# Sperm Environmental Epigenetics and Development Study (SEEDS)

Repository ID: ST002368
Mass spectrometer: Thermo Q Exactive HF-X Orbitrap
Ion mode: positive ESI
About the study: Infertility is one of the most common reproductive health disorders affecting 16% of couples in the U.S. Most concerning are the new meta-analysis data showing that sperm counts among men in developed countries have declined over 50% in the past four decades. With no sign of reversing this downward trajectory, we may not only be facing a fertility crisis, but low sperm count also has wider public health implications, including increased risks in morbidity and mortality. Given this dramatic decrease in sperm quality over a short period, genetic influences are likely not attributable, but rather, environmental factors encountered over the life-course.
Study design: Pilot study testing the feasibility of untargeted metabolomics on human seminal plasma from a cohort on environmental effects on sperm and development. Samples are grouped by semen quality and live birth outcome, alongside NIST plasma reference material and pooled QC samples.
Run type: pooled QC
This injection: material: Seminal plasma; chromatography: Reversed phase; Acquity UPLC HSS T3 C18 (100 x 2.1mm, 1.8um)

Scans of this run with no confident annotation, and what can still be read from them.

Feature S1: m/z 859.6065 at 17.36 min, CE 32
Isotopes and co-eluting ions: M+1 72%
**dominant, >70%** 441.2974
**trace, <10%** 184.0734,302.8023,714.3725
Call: Tentative composition C52H84NaO8+. Class: Benzene and substituted derivatives. (p = 0.86).
Fragment ions: m/z 441.2974 C26H42NaO4+

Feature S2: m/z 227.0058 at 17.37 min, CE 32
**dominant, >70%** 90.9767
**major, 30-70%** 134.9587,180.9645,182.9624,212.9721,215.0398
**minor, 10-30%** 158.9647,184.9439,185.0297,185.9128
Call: Likely inorganic or metal-containing ion. (p = 0.80) The spectrum may be mixed.

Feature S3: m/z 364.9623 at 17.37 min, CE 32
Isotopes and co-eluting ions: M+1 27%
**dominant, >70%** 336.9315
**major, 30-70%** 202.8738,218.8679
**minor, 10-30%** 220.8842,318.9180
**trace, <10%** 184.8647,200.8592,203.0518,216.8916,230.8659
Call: Likely inorganic or metal-containing ion. (p = 0.80)

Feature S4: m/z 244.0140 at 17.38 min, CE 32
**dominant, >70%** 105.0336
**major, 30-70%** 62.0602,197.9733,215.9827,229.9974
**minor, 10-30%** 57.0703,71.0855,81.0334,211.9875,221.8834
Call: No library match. No formula scored well. Mass differences fit C2H4 to 215.9827, C2H6O to 197.9733. Fragments with one fitting formula: 62.0602 C2H8NO+. The spectrum may be mixed.

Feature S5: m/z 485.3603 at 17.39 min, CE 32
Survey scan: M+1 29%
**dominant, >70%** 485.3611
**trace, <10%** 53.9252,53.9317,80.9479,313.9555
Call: Tentative composition C29H50NaO4+. Another ion of the same compound would help confirm this.

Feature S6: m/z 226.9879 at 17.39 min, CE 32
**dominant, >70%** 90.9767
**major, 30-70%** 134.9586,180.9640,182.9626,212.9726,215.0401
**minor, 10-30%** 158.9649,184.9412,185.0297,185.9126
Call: Likely inorganic or metal-containing ion. (p = 0.80) The spectrum may be mixed.

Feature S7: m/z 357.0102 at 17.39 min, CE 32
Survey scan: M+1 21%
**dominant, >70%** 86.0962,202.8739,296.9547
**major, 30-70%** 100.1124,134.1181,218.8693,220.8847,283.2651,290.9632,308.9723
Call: Likely inorganic or metal-containing ion. (p = 0.80)

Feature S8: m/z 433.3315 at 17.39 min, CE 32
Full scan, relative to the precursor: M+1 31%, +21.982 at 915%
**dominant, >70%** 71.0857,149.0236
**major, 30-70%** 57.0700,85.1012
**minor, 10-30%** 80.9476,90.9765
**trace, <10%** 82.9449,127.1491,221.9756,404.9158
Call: C27H45O4+; most likely C27H44O4 as [M+H]+. No structure assigned. Class: Benzene and substituted derivatives. (p = 0.90).
Structure candidates for C27H44O4 [M+H]+, most likely first: CC(C)CCCCCCCOC(=O)c1ccccc1C(=O)OCCCCCCC(C)C (0.14); 2-O-decyl 1-O-nonyl benzene-1,2-dicarboxylate, CCCCCCCCCCOC(=O)c1ccccc1C(=O)OCCCCCCCCC (0.09); none of these (0.77)
Fragment ions: m/z 57.0700 C4H9+; m/z 71.0857 C5H11+; m/z 85.1012 C6H13+; m/z 127.1491 C9H19+; m/z 149.0236 C8H5O3+

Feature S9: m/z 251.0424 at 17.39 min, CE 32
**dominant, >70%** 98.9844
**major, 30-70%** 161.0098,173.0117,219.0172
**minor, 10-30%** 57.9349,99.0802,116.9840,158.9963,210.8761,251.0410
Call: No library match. No formula scored well. Mass differences fit CH4O to 219.0172. Fragments with one fitting formula: 99.0802 C6H11O+. The spectrum may be mixed.

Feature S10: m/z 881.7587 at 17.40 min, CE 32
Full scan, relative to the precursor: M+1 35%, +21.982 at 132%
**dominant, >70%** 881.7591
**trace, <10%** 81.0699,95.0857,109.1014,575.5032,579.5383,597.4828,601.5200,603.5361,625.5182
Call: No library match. No formula scored well. Fragments with one fitting formula: 109.1014 C8H13+, 95.0857 C7H11+, 81.0699 C6H9+.

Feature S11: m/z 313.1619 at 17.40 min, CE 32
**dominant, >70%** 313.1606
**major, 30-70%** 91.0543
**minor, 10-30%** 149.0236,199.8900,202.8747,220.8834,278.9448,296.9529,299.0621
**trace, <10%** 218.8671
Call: Tentative composition C14H26NaO6+. This spectrum alone may not be enough to confirm it. The spectrum may be mixed.

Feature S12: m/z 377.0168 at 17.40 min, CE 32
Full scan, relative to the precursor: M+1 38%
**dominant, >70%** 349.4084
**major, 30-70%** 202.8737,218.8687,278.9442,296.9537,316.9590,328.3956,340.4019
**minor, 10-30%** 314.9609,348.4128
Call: Likely inorganic or metal-containing ion. This scan alone may not settle the call. (p = 0.78)

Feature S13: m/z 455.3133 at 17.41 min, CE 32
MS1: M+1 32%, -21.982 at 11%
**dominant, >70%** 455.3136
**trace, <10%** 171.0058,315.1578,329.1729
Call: Tentatively 1-O-decyl 2-O-(7-methyloctyl) benzene-1,2-dicarboxylate, CCCCCCCCCCOC(=O)c1ccccc1C(=O)OCCCCCCC(C)C or a related isomer (C27H44O4, [M+Na]+). Class: Benzene and substituted derivatives. (p = 0.51).
Structure candidates for C27H44O4 [M+Na]+, most likely first: 2-O-decyl 1-O-nonyl benzene-1,2-dicarboxylate, CCCCCCCCCCOC(=O)c1ccccc1C(=O)OCCCCCCCCC (0.29); CC(C)CCCCCCCOC(=O)c1ccccc1C(=O)OCCCCCCC(C)C (0.09); 2-O-(8-methylnonyl) 1-O-nonyl benzene-1,2-dicarboxylate, CCCCCCCCCOC(=O)c1ccccc1C(=O)OCCCCCCCC(C)C (0.08); 1-O-decyl 2-O-(7-methyloctyl) benzene-1,2-dicarboxylate, CCCCCCCCCCOC(=O)c1ccccc1C(=O)OCCCCCCC(C)C (0.05); none of these (0.49)
Fragment ions: m/z 315.1578 C17H24NaO4+ (loss of C10H20); m/z 329.1729 C18H26NaO4+ (loss of C9H18); m/z 455.3136 C27H44NaO4+ precursor

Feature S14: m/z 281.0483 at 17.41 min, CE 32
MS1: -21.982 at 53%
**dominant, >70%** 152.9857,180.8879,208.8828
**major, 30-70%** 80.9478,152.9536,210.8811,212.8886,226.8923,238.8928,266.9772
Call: Likely inorganic or metal-containing ion. (p = 0.80)

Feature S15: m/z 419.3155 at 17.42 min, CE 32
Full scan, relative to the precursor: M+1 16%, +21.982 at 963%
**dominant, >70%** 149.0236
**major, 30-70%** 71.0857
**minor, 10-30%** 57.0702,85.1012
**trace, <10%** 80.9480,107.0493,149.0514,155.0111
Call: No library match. Candidate ion formulas, none certain: C26H43O4+ (score 0.89, explains 66%). Top candidate: [M+H]+ of C26H42O4. Under C26H43O4+: peaks explained: 149.0236 C8H5O3+, 107.0493 C7H7O+, 85.1012 C6H13+, 71.0857 C5H11+, 57.0702 C4H9+.

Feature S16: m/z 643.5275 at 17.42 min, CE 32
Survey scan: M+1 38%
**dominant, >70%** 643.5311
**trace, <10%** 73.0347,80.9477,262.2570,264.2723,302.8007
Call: The ion is C39H72NaO5+. This scan alone may not settle the call.

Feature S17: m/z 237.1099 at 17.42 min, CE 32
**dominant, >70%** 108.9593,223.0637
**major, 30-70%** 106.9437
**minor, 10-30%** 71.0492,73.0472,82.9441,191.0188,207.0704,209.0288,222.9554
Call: Likely siloxane background ion. This scan alone may not settle the call. (p = 0.93) The spectrum may be mixed.

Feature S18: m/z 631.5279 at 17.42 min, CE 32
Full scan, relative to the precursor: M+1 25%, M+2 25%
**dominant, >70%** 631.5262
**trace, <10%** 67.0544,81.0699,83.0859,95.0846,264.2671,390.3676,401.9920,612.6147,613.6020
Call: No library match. No formula scored well. Fragments with one fitting formula: 83.0859 C6H11+, 81.0699 C6H9+, 67.0544 C5H7+.

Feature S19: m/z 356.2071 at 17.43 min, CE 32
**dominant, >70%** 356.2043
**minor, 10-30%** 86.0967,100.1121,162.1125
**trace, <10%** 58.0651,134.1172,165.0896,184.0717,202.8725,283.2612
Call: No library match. Candidate ion formulas, none certain: C18H30NO6+ (score 0.23, explains 41%). Fragments with one fitting formula: 162.1125 C7H16NO3+, 134.1172 C6H16NO2+, 100.1121 C6H14N+, 86.0967 C5H12N+, 58.0651 C3H8N+.

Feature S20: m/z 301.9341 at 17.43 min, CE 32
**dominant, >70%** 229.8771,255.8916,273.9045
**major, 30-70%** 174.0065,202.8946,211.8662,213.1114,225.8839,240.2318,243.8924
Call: Likely inorganic or metal-containing ion. (p = 0.80) The spectrum may be mixed.

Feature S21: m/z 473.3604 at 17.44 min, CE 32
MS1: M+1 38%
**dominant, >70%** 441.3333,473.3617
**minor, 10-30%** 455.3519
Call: Tentative composition C28H50NaO4+. (p = 0.51).
Fragment ions: m/z 441.3333 C27H46NaO3+ (loss of CH4O); m/z 473.3617 C28H50NaO4+ precursor

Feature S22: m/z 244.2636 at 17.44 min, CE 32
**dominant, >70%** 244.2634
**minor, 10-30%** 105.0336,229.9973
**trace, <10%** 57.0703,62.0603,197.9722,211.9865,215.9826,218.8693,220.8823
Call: C15H34NO+; most likely C15H33NO as [M+H]+. No structure assigned. The spectrum may be mixed.

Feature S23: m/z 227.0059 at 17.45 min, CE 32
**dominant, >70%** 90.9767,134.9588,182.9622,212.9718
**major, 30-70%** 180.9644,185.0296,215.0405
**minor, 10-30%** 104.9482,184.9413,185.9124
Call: Likely inorganic or metal-containing ion. (p = 0.80) The spectrum may be mixed.

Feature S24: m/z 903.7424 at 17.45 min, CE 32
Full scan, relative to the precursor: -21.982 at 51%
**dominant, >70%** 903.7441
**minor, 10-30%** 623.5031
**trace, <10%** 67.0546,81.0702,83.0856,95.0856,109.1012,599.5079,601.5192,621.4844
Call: C57H100NaO6+; most likely C57H100O6 as [M+Na]+. No structure assigned. Class: Glycerolipids. This scan alone may not settle the call. (p = 0.91).
Fragment ions: m/z 67.0546 C5H7+; m/z 81.0702 C6H9+; m/z 83.0856 C6H11+; m/z 95.0856 C7H11+; m/z 109.1012 C8H13+; m/z 621.4844 C39H66NaO4+; m/z 903.7441 C57H100NaO6+ precursor

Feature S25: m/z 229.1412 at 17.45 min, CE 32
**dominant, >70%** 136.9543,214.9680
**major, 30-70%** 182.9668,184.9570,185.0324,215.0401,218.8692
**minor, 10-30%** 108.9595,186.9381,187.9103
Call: Likely inorganic or metal-containing ion. (p = 0.80) The spectrum may be mixed.

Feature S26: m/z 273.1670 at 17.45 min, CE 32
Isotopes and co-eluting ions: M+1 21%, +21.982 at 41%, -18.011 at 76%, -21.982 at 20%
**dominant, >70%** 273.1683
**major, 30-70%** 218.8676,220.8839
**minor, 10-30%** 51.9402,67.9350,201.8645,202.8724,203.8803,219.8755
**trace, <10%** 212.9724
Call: Likely inorganic or metal-containing ion. (p = 0.80)

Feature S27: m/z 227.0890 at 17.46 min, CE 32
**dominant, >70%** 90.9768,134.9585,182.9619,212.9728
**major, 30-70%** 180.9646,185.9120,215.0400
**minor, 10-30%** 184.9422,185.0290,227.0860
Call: Likely inorganic or metal-containing ion. (p = 0.80) The spectrum may be mixed.

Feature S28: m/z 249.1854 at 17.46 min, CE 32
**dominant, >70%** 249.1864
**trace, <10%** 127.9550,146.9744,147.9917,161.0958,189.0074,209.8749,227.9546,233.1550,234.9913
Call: The ion is C16H25O2+. This scan alone may not settle the call. The spectrum may be mixed.

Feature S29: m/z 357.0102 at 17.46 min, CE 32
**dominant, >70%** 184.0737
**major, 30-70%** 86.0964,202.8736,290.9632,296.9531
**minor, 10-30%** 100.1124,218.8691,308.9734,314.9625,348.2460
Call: Likely inorganic or metal-containing ion. This scan alone may not settle the call. (p = 0.78) The spectrum may be mixed.

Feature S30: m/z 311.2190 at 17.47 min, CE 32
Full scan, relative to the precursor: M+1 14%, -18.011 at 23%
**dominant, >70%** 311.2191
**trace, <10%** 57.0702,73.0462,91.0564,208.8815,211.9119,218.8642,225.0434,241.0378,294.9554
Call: Reads as magnesium adduct ion (MgC18H32ONa+). This scan alone may not settle the call. (p = 0.95)

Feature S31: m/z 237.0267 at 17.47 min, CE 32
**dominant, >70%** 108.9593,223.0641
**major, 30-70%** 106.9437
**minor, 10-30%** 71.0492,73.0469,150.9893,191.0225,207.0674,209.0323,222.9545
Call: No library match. No formula scored well. Fragments with one fitting formula: 71.0492 C4H7O+. The spectrum may be mixed.

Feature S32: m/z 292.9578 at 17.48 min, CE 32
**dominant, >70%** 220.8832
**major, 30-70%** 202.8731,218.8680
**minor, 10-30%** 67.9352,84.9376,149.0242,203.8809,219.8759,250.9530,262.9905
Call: Likely inorganic or metal-containing ion. (p = 0.80) The spectrum may be mixed.

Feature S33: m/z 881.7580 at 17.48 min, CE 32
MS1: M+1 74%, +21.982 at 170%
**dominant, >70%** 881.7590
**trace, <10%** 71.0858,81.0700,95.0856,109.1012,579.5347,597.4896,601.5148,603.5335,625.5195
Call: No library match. No formula scored well. Fragments with one fitting formula: 109.1012 C8H13+, 95.0856 C7H11+, 81.0700 C6H9+, 71.0858 C5H11+.

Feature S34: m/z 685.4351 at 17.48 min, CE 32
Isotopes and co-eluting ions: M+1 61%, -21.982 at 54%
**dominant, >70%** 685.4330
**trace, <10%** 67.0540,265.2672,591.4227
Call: The ion is C42H63NaO4P+. Another ion of the same compound would help confirm this.
